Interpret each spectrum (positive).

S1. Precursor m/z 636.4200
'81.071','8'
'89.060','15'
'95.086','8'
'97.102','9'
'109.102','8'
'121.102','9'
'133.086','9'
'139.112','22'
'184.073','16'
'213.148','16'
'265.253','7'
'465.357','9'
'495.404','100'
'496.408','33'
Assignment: Neutral losses: C2H8NO4P to 495.404. Fragments with one fitting formula: 121.102 C9H13+, 109.102 C8H13+, 97.102 C7H13+, 95.086 C7H11+, 89.060 C4H9O2+, 81.071 C6H9+. No formula scored well. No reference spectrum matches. Elutes at 1000 s.

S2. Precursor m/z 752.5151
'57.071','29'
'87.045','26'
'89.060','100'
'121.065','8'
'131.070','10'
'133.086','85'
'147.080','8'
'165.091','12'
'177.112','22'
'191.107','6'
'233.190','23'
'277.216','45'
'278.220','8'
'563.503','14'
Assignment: Likely CC(C)(C)CC(C)(C)c1ccc(OCCOCCOCCOCCOCCOCCOCCOCCOCCOCCOCCOCCO)cc1 (C38H70O13, [M+NH4]+). Class: Benzene and substituted derivatives. Elutes at 1000 s.
Ranked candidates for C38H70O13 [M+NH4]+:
CC(C)(C)CC(C)(C)c1ccc(OCCOCCOCCOCCOCCOCCOCCOCCOCCOCCOCCOCCO)cc1, p=74%
CCCCCCCCc1ccc(OCCOCCOCCOCCOCCOCCOCCOCCOCCOCCOCCOCCO)cc1, p=4%
other, p=22%
Peak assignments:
57.071 C4H9+
87.045 C4H7O2+
89.060 C4H9O2+
121.065 C8H9O+
131.070 C6H11O3+
133.086 C6H13O3+
147.080 C10H11O+
165.091 C10H13O2+
177.112 C8H17O4+
191.107 C12H15O2+
277.216 C18H29O2+

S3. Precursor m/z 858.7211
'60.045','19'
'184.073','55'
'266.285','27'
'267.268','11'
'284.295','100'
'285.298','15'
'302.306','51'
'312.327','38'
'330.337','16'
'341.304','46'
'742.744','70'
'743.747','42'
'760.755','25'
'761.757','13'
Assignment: Fragments with one fitting formula: 60.045 C2H6NO+. No formula scored well. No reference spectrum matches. Elutes at 1002 s.

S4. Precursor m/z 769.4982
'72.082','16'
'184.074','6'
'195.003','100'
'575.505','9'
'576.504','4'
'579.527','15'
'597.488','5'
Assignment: Ion C40H75NaO10P+, likely [M+Na]+ of C40H75O10P; structure open. Class: Glycerophospholipids. Elutes at 1003 s.
Peak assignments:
195.003 C3H9NaO6P+

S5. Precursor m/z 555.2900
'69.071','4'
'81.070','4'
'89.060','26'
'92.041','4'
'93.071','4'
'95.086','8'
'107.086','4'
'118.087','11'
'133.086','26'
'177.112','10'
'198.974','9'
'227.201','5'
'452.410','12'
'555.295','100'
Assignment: Fragments with one fitting formula: 118.087 C5H12NO2+, 107.086 C8H11+, 95.086 C7H11+, 93.071 C7H9+, 89.060 C4H9O2+, 81.070 C6H9+, 69.071 C5H9+. Commonly read as 89.060 (polyethylene glycol unit), though other structures fit. No formula scored well. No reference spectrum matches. Elutes at 1004 s.

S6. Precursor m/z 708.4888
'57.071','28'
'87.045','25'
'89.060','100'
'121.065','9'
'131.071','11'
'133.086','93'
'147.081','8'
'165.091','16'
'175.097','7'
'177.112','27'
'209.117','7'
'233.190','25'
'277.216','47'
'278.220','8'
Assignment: Likely Octoxynol-11, CC(C)(C)CC(C)(C)c1ccc(OCCOCCOCCOCCOCCOCCOCCOCCOCCOCCOCCO)cc1 (C36H66O12, [M+NH4]+). Class: Benzene and substituted derivatives. Elutes at 1005 s.
Ranked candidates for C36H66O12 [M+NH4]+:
Octoxynol-11, CC(C)(C)CC(C)(C)c1ccc(OCCOCCOCCOCCOCCOCCOCCOCCOCCOCCOCCO)cc1, p=75%
CCCCCCCCc1ccc(OCCOCCOCCOCCOCCOCCOCCOCCOCCOCCOCCO)cc1, p=3%
other, p=22%
Peak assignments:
57.071 C4H9+
87.045 C4H7O2+
89.060 C4H9O2+
121.065 C8H9O+
131.071 C6H11O3+
133.086 C6H13O3+
147.081 C10H11O+
165.091 C10H13O2+
175.097 C8H15O4+
177.112 C8H17O4+
209.117 C12H17O3+
233.190 C16H25O+
277.216 C18H29O2+

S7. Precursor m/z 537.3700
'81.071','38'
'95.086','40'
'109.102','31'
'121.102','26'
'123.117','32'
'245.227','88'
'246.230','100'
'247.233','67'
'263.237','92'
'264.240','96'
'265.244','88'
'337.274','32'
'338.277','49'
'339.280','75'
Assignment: Fragments with one fitting formula: 123.117 C9H15+, 121.102 C9H13+, 109.102 C8H13+, 95.086 C7H11+, 81.071 C6H9+. No formula scored well. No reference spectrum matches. Elutes at 1005 s.

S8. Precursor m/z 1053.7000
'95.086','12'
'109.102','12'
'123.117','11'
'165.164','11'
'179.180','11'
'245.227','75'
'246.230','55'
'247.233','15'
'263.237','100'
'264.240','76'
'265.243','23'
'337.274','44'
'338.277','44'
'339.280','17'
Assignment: Fragments with one fitting formula: 165.164 C12H21+, 123.117 C9H15+, 109.102 C8H13+, 95.086 C7H11+. No formula scored well. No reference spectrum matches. Elutes at 1006 s.

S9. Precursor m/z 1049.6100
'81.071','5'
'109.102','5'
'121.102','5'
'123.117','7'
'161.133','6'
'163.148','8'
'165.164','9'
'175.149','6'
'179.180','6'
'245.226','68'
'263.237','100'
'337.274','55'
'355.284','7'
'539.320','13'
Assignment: Fragments with one fitting formula: 165.164 C12H21+, 163.148 C12H19+, 161.133 C12H17+, 123.117 C9H15+, 121.102 C9H13+, 109.102 C8H13+, 81.071 C6H9+. No formula scored well. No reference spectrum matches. Elutes at 1008 s.

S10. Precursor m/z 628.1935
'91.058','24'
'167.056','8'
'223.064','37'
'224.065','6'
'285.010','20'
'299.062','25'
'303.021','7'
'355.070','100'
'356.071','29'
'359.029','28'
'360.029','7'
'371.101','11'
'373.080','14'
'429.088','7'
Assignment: Reads as siloxane background ion. Elutes at 1009 s.

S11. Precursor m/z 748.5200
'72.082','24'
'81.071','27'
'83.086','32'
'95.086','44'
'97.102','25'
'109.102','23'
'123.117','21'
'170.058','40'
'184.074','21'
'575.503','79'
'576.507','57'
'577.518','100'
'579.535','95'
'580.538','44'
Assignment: Ion formula C40H76O10P+; adduct and structure open. Class: Glycerophospholipids. What was isolated is the M+1 isotope of that ion. Elutes at 1010 s.

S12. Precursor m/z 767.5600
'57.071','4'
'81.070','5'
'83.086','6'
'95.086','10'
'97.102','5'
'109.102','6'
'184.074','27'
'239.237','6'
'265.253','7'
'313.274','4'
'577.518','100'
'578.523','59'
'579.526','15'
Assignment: Fragments with one fitting formula: 109.102 C8H13+, 95.086 C7H11+, 83.086 C6H11+, 81.070 C6H9+. No formula scored well. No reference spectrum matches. Elutes at 1013 s.

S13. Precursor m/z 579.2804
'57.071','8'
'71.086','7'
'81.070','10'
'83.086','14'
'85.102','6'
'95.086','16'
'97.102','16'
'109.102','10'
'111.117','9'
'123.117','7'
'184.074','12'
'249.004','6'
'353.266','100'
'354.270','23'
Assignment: Tentatively the lipid SQMG 16:0 (C25H48O11S, [M+Na]+). Another ion of the same compound would help confirm this. Elutes at 1014 s.
Peak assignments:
57.071 C4H9+
71.086 C5H11+
81.070 C6H9+
83.086 C6H11+
85.102 C6H13+
95.086 C7H11+
97.102 C7H13+
109.102 C8H13+
111.117 C8H15+
123.117 C9H15+
184.074 C9H12O4+•
353.266 C19H38NaO4+

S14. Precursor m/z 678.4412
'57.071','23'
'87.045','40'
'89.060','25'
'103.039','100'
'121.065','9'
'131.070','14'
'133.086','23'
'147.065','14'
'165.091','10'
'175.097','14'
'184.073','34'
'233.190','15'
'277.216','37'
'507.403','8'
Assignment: Fragments with one fitting formula: 103.039 C4H7O3+, 89.060 C4H9O2+, 87.045 C4H7O2+, 57.071 C4H9+. Commonly read as 89.060 (polyethylene glycol unit), though other structures fit. No formula scored well. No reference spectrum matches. Elutes at 1015 s.

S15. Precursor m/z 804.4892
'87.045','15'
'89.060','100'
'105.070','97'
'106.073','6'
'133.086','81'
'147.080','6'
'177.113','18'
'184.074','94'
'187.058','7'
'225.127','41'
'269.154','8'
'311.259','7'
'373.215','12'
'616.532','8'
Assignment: Fragments with one fitting formula: 105.070 C8H9+, 89.060 C4H9O2+, 87.045 C4H7O2+. Commonly read as 89.060 (polyethylene glycol unit), though other structures fit. No formula scored well. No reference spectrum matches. Elutes at 1015 s.

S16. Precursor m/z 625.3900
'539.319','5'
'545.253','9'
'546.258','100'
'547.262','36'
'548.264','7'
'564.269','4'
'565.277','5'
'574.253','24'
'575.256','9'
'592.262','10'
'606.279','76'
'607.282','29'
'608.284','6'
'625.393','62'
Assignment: Ion formula probably C32H58NaO10+. Another ion of the same compound would help confirm this. Much of the strong signal is not assigned to this ion. Elutes at 1017 s.

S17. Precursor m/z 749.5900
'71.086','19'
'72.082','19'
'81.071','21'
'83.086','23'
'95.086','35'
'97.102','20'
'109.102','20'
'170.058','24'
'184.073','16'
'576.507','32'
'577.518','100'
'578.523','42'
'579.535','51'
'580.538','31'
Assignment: Fragments with one fitting formula: 109.102 C8H13+, 97.102 C7H13+, 95.086 C7H11+, 83.086 C6H11+, 81.071 C6H9+, 72.082 C4H10N+, 71.086 C5H11+. No formula scored well. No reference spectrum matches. Elutes at 1018 s.

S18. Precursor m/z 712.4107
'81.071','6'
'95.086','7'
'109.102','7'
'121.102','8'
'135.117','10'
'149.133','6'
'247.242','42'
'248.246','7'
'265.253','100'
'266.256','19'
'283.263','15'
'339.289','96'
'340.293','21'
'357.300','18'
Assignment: Fragments with one fitting formula: 149.133 C11H17+, 135.117 C10H15+, 121.102 C9H13+, 109.102 C8H13+, 95.086 C7H11+, 81.071 C6H9+. No formula scored well. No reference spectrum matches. Elutes at 1018 s.

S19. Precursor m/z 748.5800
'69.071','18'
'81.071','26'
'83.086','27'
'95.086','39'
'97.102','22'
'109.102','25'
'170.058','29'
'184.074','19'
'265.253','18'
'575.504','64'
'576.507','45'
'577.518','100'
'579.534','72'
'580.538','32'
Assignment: Fragments with one fitting formula: 109.102 C8H13+, 97.102 C7H13+, 95.086 C7H11+, 83.086 C6H11+, 81.071 C6H9+, 69.071 C5H9+. No formula scored well. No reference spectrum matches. Elutes at 1019 s.

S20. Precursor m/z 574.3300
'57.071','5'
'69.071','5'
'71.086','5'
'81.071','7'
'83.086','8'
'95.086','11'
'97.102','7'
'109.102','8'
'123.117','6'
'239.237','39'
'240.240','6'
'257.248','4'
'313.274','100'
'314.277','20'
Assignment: Tentatively the lipid SQMG 16:0 (C25H48O11S, [M+NH4]+). Elutes at 1019 s.
Peak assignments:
57.071 C4H9+
69.071 C5H9+
71.086 C5H11+
81.071 C6H9+
83.086 C6H11+
95.086 C7H11+
97.102 C7H13+
109.102 C8H13+
123.117 C9H15+
239.237 C16H31O+
257.248 C16H33O2+
313.274 C19H37O3+

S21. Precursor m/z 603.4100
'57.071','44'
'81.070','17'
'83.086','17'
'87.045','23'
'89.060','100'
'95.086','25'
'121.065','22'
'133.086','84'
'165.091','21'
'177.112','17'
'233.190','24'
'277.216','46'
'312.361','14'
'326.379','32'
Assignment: Ion C32H59O10+, likely [M+H]+ of C32H58O10; structure open. Elutes at 1020 s.
Ranked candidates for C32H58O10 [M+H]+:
Igepal CA, CC(C)(C)CC(C)(C)c1ccc(OCCOCCOCCOCCOCCOCCOCCOCCOCCO)cc1, p=28%
CCCCCCCCc1ccc(OCCOCCOCCOCCOCCOCCOCCOCCOCCO)cc1, p=10%
other, p=62%
Peak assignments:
57.071 C4H9+
81.070 C6H9+
83.086 C6H11+
87.045 C4H7O2+
89.060 C4H9O2+
95.086 C7H11+
121.065 C8H9O+
133.086 C6H13O3+
165.091 C10H13O2+
233.190 C16H25O+
277.216 C18H29O2+

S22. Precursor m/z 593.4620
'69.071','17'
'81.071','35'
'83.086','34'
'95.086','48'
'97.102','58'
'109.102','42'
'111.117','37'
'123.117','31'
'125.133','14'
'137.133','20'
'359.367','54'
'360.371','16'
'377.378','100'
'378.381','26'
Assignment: Fragments with one fitting formula: 137.133 C10H17+, 125.133 C9H17+, 123.117 C9H15+, 111.117 C8H15+, 109.102 C8H13+, 97.102 C7H13+, 95.086 C7H11+, 83.086 C6H11+, 81.071 C6H9+, 69.071 C5H9+. No formula scored well. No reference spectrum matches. Elutes at 1021 s.

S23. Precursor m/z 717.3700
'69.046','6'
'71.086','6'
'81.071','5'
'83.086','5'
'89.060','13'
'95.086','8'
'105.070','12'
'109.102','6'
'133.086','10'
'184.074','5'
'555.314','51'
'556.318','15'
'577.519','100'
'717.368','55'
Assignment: Fragments with one fitting formula: 109.102 C8H13+, 105.070 C8H9+, 95.086 C7H11+, 89.060 C4H9O2+, 83.086 C6H11+, 71.086 C5H11+, 69.046 C3H5N2+. No formula scored well. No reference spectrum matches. Elutes at 1021 s.

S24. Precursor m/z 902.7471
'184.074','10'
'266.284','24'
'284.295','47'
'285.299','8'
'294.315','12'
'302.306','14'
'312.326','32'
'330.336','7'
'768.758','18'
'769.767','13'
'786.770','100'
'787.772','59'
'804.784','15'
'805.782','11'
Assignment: No formula scored well. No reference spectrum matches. Elutes at 1023 s.

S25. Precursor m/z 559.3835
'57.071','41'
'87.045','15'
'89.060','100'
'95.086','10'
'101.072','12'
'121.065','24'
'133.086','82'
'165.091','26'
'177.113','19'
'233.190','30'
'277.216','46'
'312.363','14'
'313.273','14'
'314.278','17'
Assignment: Tentatively Anapoe-X-114, CC(C)(C)CC(C)(C)c1ccc(OCCOCCOCCOCCOCCOCCOCCOCCO)cc1 (C30H54O9, [M+H]+). Class: Benzene and substituted derivatives. Elutes at 1023 s.
Ranked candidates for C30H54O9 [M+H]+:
Anapoe-X-114, CC(C)(C)CC(C)(C)c1ccc(OCCOCCOCCOCCOCCOCCOCCOCCO)cc1, p=67%
other, p=33%
Peak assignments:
57.071 C4H9+
87.045 C4H7O2+
89.060 C4H9O2+
95.086 C7H11+
121.065 C8H9O+
133.086 C6H13O3+
165.091 C10H13O2+
177.113 C8H17O4+
233.190 C16H25O+
277.216 C18H29O2+

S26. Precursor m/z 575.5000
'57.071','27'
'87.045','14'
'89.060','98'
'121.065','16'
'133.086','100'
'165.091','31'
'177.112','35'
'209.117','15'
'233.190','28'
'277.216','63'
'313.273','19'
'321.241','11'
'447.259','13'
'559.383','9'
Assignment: Fragments with one fitting formula: 89.060 C4H9O2+, 87.045 C4H7O2+, 57.071 C4H9+. Commonly read as 89.060 (polyethylene glycol unit), though other structures fit. No formula scored well. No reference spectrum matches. Elutes at 1024 s.

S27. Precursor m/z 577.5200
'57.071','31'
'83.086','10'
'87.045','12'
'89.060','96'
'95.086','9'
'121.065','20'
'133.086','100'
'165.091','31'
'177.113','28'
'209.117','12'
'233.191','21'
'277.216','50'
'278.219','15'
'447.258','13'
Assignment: Fragments with one fitting formula: 121.065 C8H9O+, 95.086 C7H11+, 89.060 C4H9O2+, 87.045 C4H7O2+, 83.086 C6H11+, 57.071 C4H9+. Commonly read as 89.060 (polyethylene glycol unit), though other structures fit. No formula scored well. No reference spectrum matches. Elutes at 1025 s.

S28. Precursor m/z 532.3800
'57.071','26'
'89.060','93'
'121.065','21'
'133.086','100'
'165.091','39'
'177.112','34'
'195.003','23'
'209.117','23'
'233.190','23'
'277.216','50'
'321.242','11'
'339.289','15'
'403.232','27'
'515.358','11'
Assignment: Fragments with one fitting formula: 89.060 C4H9O2+, 57.071 C4H9+. Commonly read as 89.060 (polyethylene glycol unit), though other structures fit. No formula scored well. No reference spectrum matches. Elutes at 1025 s.

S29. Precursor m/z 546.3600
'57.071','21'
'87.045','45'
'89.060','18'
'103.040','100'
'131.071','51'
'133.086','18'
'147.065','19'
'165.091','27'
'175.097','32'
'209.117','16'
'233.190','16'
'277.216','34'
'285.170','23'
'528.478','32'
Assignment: Fragments with one fitting formula: 103.040 C4H7O3+, 89.060 C4H9O2+, 87.045 C4H7O2+, 57.071 C4H9+. Commonly read as 89.060 (polyethylene glycol unit), though other structures fit. No formula scored well. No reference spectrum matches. Elutes at 1025 s.

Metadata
Organism: Nostoc punctiforme
Acquired on: Q Exactive
Study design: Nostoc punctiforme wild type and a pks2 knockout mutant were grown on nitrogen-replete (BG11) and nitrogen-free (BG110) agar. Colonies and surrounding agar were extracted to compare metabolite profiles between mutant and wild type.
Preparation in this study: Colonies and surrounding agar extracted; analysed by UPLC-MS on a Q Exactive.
Genotype: wild type
Extract: colony and surrounding agar
Strain: ATCC 29133 (PCC 73102)
Project: Nostoc punctiforme ATCC 29133
